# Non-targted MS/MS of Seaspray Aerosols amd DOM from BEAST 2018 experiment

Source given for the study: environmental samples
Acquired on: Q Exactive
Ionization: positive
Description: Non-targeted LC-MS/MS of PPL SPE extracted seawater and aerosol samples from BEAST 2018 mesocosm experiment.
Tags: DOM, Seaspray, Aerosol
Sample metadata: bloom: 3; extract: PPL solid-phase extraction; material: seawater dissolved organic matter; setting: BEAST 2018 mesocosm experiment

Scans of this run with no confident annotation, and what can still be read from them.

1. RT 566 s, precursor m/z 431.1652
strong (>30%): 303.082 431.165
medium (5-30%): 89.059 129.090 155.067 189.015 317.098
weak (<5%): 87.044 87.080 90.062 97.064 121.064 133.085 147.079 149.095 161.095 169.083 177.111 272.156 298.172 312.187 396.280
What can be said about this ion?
C21H28NaO8+; most likely C21H28O8 as [M+Na]+. No structure assigned.
Assigned peaks: 431.165 C21H28NaO8+ (precursor) | 317.098 C15H18NaO6+ | 303.082 C14H16NaO6+ | 189.015 C8H6NaO4+ | 169.083 C7H14NaO3+ | 155.067 C6H12NaO3+ | 147.079 C10H11O+ | 133.085 C6H13O3+ | 129.090 C7H13O2+ | 121.064 C8H9O+ | 97.064 C6H9O+ | 89.059 C4H9O2+ | 87.080 C5H11O+ | 87.044 C4H7O2+

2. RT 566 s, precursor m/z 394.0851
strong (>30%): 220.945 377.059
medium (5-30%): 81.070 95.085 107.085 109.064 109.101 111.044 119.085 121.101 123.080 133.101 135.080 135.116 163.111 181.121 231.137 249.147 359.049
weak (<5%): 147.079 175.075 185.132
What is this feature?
Formula candidates: C12H22NNaO10P+ (score 0.83, explains 92%); C19H21ClNO4S+ (score 0.13, explains 100%). Top candidate: [M+Na]+ of C12H22NO10P. Under C12H22NNaO10P+: peaks explained: 377.059 C12H19NaO10P+, 220.945 C3H3NaO8P+, 181.121 C11H17O2+, 175.075 C11H11O2+, 163.111 C11H15O+, 147.079 C10H11O+, 135.116 C10H15+, 135.080 C9H11O+, 133.101 C10H13+, 123.080 C8H11O+, 121.101 C9H13+, 119.085 C9H11+, 111.044 C6H7O2+, 109.101 C8H13+, 109.064 C7H9O+, 107.085 C8H11+, 95.085 C7H11+, 81.070 C6H9+. Mass differences fit NH3 to 377.059, H2O + NH3 to 359.049.

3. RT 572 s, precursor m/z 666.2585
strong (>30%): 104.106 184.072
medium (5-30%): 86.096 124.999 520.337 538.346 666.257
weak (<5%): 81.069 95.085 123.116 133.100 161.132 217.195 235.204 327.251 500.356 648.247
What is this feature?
Fragments with one fitting formula: 104.106 C5H14NO+, 86.096 C5H12N+.

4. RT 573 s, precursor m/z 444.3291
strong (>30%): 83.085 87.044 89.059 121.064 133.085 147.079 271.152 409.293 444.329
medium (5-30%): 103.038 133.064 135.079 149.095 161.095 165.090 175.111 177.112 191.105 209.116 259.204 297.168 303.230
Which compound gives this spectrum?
Tentatively CCCCCCCCc1ccc(OCCOCCOCCOCCOCCO)cc1 or a related isomer (C24H42O6, [M+NH4]+).
Assigned peaks: 444.329 C24H46NO6+ (precursor) | 409.293 C24H41O5+ (H2O + NH3 lost) | 271.152 C14H23O5+ | 209.116 C12H17O3+ | 191.105 C12H15O2+ | 175.111 C12H15O+ | 165.090 C10H13O2+ | 161.095 C11H13O+ | 149.095 C10H13O+ | 147.079 C10H11O+ | 135.079 C9H11O+ | 133.064 C9H9O+ | 121.064 C8H9O+ | 103.038 C4H7O3+ | 87.044 C4H7O2+ | 83.085 C6H11+

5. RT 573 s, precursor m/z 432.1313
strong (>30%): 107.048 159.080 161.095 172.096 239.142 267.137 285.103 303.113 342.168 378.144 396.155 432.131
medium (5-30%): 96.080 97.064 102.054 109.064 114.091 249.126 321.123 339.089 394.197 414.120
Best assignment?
Ion formula probably C20H28Cl2NO5+.
Assigned peaks: 432.131 C20H28Cl2NO5+ (precursor) | 414.120 C20H26Cl2NO4+ (H2O lost) | 396.155 C20H27ClNO5+ (HCl lost) | 378.144 C20H25ClNO4+ (H3ClO lost) | 339.089 C18H21Cl2O2+ (C2H7NO3 lost) | 321.123 C18H22ClO3+ | 303.113 C18H20ClO2+ | 285.103 C18H18ClO+ | 267.137 C18H19O2+ | 249.126 C18H17O+ | 239.142 C17H19O+ | 172.096 C8H14NO3+ | 161.095 C11H13O+ | 159.080 C11H11O+ | 114.091 C6H12NO+ | 109.064 C7H9O+ | 107.048 C7H7O+ | 102.054 C4H8NO2+ | 97.064 C6H9O+ | 96.080 C6H10N+

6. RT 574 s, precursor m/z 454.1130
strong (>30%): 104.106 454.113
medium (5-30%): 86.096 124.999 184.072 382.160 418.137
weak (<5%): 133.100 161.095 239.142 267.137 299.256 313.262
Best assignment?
Ion formula probably C20H27Cl2NNaO5+. Another ion of the same compound would help confirm this.
Assigned peaks: 454.113 C20H27Cl2NNaO5+ (precursor) | 418.137 C20H26ClNNaO5+ (HCl lost) | 104.106 C5H14NO+ | 86.096 C5H12N+

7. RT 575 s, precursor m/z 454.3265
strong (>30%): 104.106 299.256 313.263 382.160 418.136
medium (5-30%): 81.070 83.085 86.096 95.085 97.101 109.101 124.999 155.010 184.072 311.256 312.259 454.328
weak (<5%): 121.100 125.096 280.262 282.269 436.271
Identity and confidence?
Probably LPC O-14:0, C22H48NO6P, as [M+H]+.
Assigned peaks: 454.328 C22H49NO6P+ (precursor) | 311.256 C19H35O3+ | 299.256 C18H35O3+ | 184.072 C5H15NO4P+ | 155.010 C3H8O5P+ | 124.999 C2H6O4P+ | 121.100 C9H13+ | 109.101 C8H13+ | 104.106 C5H14NO+ | 97.101 C7H13+ | 95.085 C7H11+ | 86.096 C5H12N+ | 83.085 C6H11+ | 81.070 C6H9+

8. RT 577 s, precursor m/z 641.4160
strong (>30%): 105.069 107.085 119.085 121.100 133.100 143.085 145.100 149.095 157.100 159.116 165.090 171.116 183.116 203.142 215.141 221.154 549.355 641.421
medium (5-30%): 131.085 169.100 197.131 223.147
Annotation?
Fragments with one fitting formula: 171.116 C13H15+, 169.100 C13H13+, 165.090 C10H13O2+, 159.116 C12H15+, 157.100 C12H13+, 149.095 C10H13O+, 145.100 C11H13+, 143.085 C11H11+, 133.100 C10H13+, 131.085 C10H11+, 121.100 C9H13+, 119.085 C9H11+, 107.085 C8H11+, 105.069 C8H9+.

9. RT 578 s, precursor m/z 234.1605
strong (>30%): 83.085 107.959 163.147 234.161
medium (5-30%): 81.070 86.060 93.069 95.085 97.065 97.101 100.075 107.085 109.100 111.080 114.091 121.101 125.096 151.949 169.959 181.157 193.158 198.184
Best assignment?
Tentatively 12-chlorododecanamide, NC(=O)CCCCCCCCCCCCl or a related isomer (C12H24ClNO, [M+H]+).
Possible structures for C12H24ClNO [M+H]+ (probability): 12-chlorododecanamide, NC(=O)CCCCCCCCCCCCl 0.64 | something else 0.36
Assigned peaks: 234.161 C12H25ClNO+ (precursor) | 198.184 C12H24NO+ (HCl lost) | 125.096 C8H13O+ | 121.101 C9H13+ | 114.091 C6H12NO+ | 111.080 C7H11O+ | 109.100 C8H13+ | 107.085 C8H11+ | 100.075 C5H10NO+ | 97.101 C7H13+ | 97.065 C6H9O+ | 95.085 C7H11+ | 93.069 C7H9+ | 86.060 C4H8NO+ | 83.085 C6H11+ | 81.070 C6H9+

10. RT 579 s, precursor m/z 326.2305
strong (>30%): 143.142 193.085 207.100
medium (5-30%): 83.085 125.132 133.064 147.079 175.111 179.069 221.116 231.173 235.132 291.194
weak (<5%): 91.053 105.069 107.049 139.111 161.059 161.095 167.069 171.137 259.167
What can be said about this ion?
C18H32NO4+; most likely C18H28O4 as [M+NH4]+. No structure assigned. Some main peaks are unassigned, so the spectrum may be mixed.

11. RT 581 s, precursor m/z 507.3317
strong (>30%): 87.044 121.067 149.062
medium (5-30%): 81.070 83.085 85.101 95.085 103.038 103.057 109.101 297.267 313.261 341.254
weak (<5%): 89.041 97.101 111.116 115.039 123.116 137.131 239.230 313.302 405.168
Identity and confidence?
Formula candidates: C26H51O7S+ (score 0.48, explains 81%). Fragments with one fitting formula: 109.101 C8H13+, 103.038 C4H7O3+, 95.085 C7H11+, 87.044 C4H7O2+, 85.101 C6H13+, 83.085 C6H11+, 81.070 C6H9+.

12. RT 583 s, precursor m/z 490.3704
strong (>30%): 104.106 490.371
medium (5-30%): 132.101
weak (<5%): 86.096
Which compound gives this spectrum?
Likely LDGCC 16:0, CCCCCCCCCCCCCCCC(=O)OCC(O)COC(OCC[N+](C)(C)C)C(=O)[O-] or a close isomer (C26H51NO7, [M+H]+).
Possible structures for C26H51NO7 [M+H]+ (probability): LDGCC 16:0, CCCCCCCCCCCCCCCC(=O)OCC(O)COC(OCC[N+](C)(C)C)C(=O)[O-] 0.84 | something else 0.16
Assigned peaks: 490.371 C26H52NO7+ (precursor) | 132.101 C6H14NO2+ | 104.106 C5H14NO+

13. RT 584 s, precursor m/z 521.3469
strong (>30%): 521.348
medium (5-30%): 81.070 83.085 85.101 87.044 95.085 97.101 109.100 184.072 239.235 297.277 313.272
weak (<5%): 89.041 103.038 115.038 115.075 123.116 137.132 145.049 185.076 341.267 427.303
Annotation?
Formula candidates: C27H53O7S+ (score 0.21, explains 100%). Fragments with one fitting formula: 145.049 C6H9O4+, 137.132 C10H17+, 123.116 C9H15+, 115.075 C6H11O2+, 115.038 C5H7O3+, 109.100 C8H13+, 103.038 C4H7O3+, 97.101 C7H13+, 95.085 C7H11+, 87.044 C4H7O2+, 85.101 C6H13+, 83.085 C6H11+, 81.070 C6H9+.

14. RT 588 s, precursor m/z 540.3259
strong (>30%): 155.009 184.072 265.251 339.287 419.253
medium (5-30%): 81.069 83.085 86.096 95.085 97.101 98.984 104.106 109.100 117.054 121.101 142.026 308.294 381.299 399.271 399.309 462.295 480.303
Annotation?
Ion formula probably C25H51NO9P+.
Assigned peaks: 462.295 C23H45NO6P+ (C2H6O3 lost) | 419.253 C21H40O6P+ | 399.271 C22H39O6+ | 381.299 C23H41O4+ | 339.287 C21H39O3+ | 265.251 C18H33O+ | 184.072 C5H15NO4P+ | 155.009 C3H8O5P+ | 142.026 C2H9NO4P+ | 121.101 C9H13+ | 117.054 C5H9O3+ | 109.100 C8H13+ | 104.106 C5H14NO+ | 98.984 H4O4P+ | 97.101 C7H13+ | 95.085 C7H11+ | 86.096 C5H12N+ | 83.085 C6H11+ | 81.069 C6H9+

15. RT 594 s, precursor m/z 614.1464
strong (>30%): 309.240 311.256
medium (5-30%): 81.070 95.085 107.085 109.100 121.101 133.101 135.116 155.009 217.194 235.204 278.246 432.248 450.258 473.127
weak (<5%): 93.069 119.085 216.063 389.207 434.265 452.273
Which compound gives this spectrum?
Fragments with one fitting formula: 135.116 C10H15+, 133.101 C10H13+, 121.101 C9H13+, 109.100 C8H13+, 107.085 C8H11+, 95.085 C7H11+, 81.070 C6H9+.

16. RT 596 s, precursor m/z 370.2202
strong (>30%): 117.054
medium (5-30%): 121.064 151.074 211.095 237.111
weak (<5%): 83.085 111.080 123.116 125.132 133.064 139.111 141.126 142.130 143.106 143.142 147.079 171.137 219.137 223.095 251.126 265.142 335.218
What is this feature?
Formula candidates: C19H32NO6+ (score 0.78, explains 94%). Top candidate: [M+NH4]+ of C19H28O6. Under C19H32NO6+: main product ions: 237.111 C13H17O4+, 211.095 C11H15O4+, 151.074 C9H11O2+, 121.064 C8H9O+, 117.054 C5H9O3+.

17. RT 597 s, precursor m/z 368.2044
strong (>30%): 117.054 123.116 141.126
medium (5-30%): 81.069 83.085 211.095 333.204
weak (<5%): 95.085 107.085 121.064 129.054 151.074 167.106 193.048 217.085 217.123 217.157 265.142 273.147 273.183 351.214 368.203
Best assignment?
Ion formula probably C19H30NO6+.
Assigned peaks: 368.203 C19H30NO6+ (precursor) | 265.142 C15H21O4+ | 217.157 C15H21O+ | 211.095 C11H15O4+ | 141.126 C9H17O+ | 123.116 C9H15+ | 117.054 C5H9O3+ | 83.085 C6H11+ | 81.069 C6H9+

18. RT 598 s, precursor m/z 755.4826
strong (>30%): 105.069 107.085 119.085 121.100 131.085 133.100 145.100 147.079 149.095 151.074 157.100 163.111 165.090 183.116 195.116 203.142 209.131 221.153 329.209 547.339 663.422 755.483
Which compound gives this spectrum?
Formula candidates: C48H67O7+ (score 0.69, explains 100%). Top candidate: [M+H]+ of C48H66O7. Under C48H67O7+: main product ions: 663.422 C41H59O7+, 547.339 C35H47O5+, 329.209 C21H29O3+, 221.153 C14H21O2+, 209.131 C16H17+, 203.142 C14H19O+, 195.116 C15H15+, 183.116 C14H15+, 165.090 C10H13O2+, 163.111 C11H15O+, 157.100 C12H13+, 151.074 C9H11O2+, 149.095 C10H13O+, 147.079 C10H11O+, 145.100 C11H13+, 133.100 C10H13+, 131.085 C10H11+, 121.100 C9H13+, 119.085 C9H11+, 107.085 C8H11+, 105.069 C8H9+.

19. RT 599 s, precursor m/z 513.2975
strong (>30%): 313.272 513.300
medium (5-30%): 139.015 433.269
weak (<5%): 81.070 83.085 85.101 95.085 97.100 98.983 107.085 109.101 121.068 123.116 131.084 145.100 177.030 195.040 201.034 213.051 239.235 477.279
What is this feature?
Formula candidates: C24H50O7PS+ (score 0.43, explains 90%); C29H46NaO4S+ (score 0.11, explains 93%). Fragments with one fitting formula: 95.085 C7H11+, 85.101 C6H13+, 81.070 C6H9+.

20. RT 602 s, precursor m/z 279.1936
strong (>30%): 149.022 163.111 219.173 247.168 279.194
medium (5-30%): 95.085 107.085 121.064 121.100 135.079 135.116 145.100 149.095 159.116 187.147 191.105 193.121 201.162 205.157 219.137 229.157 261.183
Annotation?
The ion is C17H27O3+.
Assigned peaks: 279.194 C17H27O3+ (precursor) | 261.183 C17H25O2+ (H2O lost) | 247.168 C16H23O2+ (CH4O lost) | 229.157 C16H21O+ (CH6O2 lost) | 219.173 C15H23O+ (C2H4O2 lost) | 219.137 C14H19O2+ (C3H8O lost) | 205.157 C14H21O+ (C3H6O2 lost) | 201.162 C15H21+ (C2H6O3 lost) | 193.121 C12H17O2+ (C5H10O lost) | 191.105 C12H15O2+ (C5H12O lost) | 187.147 C14H19+ (C3H8O3 lost) | 163.111 C11H15O+ | 159.116 C12H15+ | 149.095 C10H13O+ | 145.100 C11H13+ | 135.116 C10H15+ | 135.079 C9H11O+ | 121.100 C9H13+ | 121.064 C8H9O+ | 107.085 C8H11+ | 95.085 C7H11+

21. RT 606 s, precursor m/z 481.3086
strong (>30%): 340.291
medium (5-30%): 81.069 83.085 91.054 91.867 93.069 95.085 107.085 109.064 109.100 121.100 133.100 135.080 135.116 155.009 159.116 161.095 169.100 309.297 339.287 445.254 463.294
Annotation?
Ion formula probably C23H47NO7P+. What was isolated is the M+1 isotope of that ion.

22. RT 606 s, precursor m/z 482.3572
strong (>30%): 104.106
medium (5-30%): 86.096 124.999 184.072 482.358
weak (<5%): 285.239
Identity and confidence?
Probably LPC O-16:0, C24H52NO6P, as [M+H]+.
Assigned peaks: 482.358 C24H53NO6P+ (precursor) | 184.072 C5H15NO4P+ | 124.999 C2H6O4P+ | 104.106 C5H14NO+ | 86.096 C5H12N+
